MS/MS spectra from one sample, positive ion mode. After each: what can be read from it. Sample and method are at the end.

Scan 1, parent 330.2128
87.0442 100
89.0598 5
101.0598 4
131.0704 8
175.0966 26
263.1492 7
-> Ion C13H32NO8+, likely [M+NH4]+ of C13H28O8; structure open. This scan alone may not settle the call. RT 190 s.
Peak assignments: 87.0442 = C4H7O2+; 89.0598 = C4H9O2+; 101.0598 = C5H9O2+; 131.0704 = C6H11O3+; 175.0966 = C8H15O4+; 263.1492 = C12H23O6+ loss of CH9NO2

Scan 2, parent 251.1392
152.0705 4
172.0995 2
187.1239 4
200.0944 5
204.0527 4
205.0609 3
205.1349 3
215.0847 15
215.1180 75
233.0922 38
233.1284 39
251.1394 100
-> Ion formula probably C13H19N2O3+. RT 180 s.
Candidates for C13H18N2O3 [M+H]+, with the chance of each: Cladosin C (major tautomer), CC(C)=C1NC(=O)C(C(=N)C=CCC(C)O)=C1O 0.26; none of these 0.74
Peak assignments: 152.0705 = C8H10NO2+ loss of C5H9NO; 187.1239 = C12H15N2+ loss of CH2O2 + H2O; 215.1180 = C13H15N2O+ loss of 2 H2O; 233.1284 = C13H17N2O2+ loss of H2O; 251.1394 = precursor

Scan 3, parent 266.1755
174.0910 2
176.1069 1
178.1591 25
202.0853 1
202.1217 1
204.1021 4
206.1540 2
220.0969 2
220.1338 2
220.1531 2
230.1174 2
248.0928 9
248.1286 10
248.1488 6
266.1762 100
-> Ion formula probably C15H24NO3+. RT 189 s.
Candidates for C15H23NO3 [M+H]+, with the chance of each: 2-acetamido-3-(1-adamantyl)propanoic acid, CC(=O)NC(CC12CC3CC(CC(C3)C1)C2)C(=O)O 0.43; 2-acetamido-3-(2-adamantyl)propanoic acid, CC(=O)NC(CC1C2CC3CC(C2)CC1C3)C(=O)O 0.05; 3-(1-acetamidoethyl)adamantane-1-carboxylic acid, CC(=O)NC(C)C12CC3CC(CC(C(=O)O)(C3)C1)C2 0.04; none of these 0.48
Peak assignments: 176.1069 = C11H14NO+ loss of C4H10O2; 178.1591 = C12H20N+ loss of C3H4O3; 204.1021 = C12H14NO2+ loss of C3H10O; 206.1540 = C13H20NO+ loss of C2H4O2; 220.1338 = C13H18NO2+ loss of C2H6O; 266.1762 = precursor

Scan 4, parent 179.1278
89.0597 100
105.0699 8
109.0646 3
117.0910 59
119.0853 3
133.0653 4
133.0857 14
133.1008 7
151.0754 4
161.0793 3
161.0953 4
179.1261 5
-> Tentatively 2-[2-(2-Ethoxyethoxy)ethoxy]ethanol, CCOCCOCCOCCO or a related isomer (C8H18O4, [M+H]+). Likely class: Organooxygen compounds. RT 183 s.
Candidates for C8H18O4 [M+H]+, with the chance of each: 2-[2-(2-Ethoxyethoxy)ethoxy]ethanol, CCOCCOCCOCCO 0.28; none of these 0.72
Peak assignments: 89.0597 = C4H9O2+ loss of C4H10O2; 117.0910 = C6H13O2+ loss of C2H6O2; 133.0857 = C6H13O3+ loss of C2H6O; 179.1261 = precursor

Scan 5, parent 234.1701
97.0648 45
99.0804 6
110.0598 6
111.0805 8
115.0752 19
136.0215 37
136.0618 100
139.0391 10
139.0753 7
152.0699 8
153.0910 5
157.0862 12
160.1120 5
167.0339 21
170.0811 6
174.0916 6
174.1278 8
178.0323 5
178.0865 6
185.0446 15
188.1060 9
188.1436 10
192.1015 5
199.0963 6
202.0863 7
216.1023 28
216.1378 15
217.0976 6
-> Ion formula probably C11H24NO4+. This ion alone may not settle the call. RT 184 s.

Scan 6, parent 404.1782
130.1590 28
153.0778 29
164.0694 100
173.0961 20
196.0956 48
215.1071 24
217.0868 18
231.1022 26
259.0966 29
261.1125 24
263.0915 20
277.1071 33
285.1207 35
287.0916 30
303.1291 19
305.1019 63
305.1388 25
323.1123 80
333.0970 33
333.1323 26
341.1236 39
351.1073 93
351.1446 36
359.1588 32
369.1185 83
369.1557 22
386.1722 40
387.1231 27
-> Reads as metal adduct ion. RT 189 s.

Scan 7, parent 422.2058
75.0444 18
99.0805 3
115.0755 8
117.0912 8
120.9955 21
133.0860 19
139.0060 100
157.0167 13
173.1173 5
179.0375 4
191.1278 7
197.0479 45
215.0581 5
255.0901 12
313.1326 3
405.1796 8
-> Ion C15H36NO10S+, likely [M+NH4]+ of C15H32O10S; structure open. RT 192 s.
Peak assignments: 75.0444 = C3H7O2+; 115.0755 = C6H11O2+; 117.0912 = C6H13O2+; 120.9955 = C3H5O3S+; 133.0860 = C6H13O3+; 139.0060 = C3H7O4S+; 157.0167 = C3H9O5S+; 173.1173 = C9H17O3+; 179.0375 = C6H11O4S+; 191.1278 = C9H19O4+; 197.0479 = C6H13O5S+; 215.0581 = C6H15O6S+; 405.1796 = C15H33O10S+ loss of NH3

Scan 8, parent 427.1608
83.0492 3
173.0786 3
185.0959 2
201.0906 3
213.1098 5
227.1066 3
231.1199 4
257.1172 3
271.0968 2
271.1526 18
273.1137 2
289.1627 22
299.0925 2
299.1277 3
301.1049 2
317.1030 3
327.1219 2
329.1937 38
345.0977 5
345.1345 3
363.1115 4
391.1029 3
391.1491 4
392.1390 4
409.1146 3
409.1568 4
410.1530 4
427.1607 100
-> Ion formula probably C15H32NaO10S+. This ion alone may not settle the call. RT 193 s.
Peak assignments: 83.0492 = C5H7O+; 173.0786 = C6H14NaO4+; 185.0959 = C13H13O+; 201.0906 = C13H13O2+; 213.1098 = C9H18NaO4+; 227.1066 = C15H15O2+; 257.1172 = C11H22NaO3S+; 271.1526 = C12H24NaO5+; 273.1137 = C11H22NaO4S+; 289.1627 = C12H26NaO6+; 329.1937 = C15H30NaO6+ loss of H2O4S; 427.1607 = precursor

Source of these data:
Source given for the study: environmental samples
Instrument: Q Exactive
Study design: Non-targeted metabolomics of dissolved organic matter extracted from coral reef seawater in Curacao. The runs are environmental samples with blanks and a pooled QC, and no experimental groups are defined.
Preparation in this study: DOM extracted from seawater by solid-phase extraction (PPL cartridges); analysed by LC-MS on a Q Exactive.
This injection: setting: coral reef; method: Q Exactive LC-MS; material: coral reef seawater dissolved organic matter; extract: solid-phase extraction (PPL)
Project: DOM - Curacao Coral Reef
Tags: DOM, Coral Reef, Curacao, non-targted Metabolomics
